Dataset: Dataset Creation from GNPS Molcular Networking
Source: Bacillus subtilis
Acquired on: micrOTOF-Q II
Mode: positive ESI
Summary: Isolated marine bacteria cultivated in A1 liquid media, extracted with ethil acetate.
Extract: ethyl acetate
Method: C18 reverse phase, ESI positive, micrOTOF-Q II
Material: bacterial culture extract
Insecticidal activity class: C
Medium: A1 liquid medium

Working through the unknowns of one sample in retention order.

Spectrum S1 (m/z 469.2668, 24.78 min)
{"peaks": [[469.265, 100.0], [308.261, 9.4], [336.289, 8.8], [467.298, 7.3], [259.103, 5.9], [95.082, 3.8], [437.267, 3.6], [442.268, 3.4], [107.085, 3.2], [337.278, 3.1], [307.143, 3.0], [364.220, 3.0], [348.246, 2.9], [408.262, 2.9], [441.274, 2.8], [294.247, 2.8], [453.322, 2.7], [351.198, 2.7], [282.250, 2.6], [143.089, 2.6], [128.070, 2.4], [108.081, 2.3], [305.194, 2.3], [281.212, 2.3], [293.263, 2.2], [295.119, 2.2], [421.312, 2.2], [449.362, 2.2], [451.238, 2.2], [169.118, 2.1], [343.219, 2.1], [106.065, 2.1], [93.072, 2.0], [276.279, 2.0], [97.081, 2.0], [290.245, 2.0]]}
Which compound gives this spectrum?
By mass alone: 108.081 C7H10N+, 107.085 C8H11+, 106.065 C7H8N+. No formula scored well. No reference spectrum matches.

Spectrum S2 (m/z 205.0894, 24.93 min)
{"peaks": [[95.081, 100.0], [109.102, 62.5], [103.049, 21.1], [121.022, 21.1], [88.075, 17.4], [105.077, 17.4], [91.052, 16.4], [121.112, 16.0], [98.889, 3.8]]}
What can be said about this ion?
By mass alone: 109.102 C8H13+. No formula scored well. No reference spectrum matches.

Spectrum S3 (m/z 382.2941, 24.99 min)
{"peaks": [[336.288, 100.0, "C21H38NO2+ (loss of CH2O2)"], [382.291, 17.4, "precursor"], [337.296, 14.9], [280.228, 7.1, "C17H30NO2+ (loss of C5H10O2)"], [380.246, 3.4], [353.274, 3.3]]}
What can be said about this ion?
Ion formula probably C22H40NO4+. (p = 0.61)
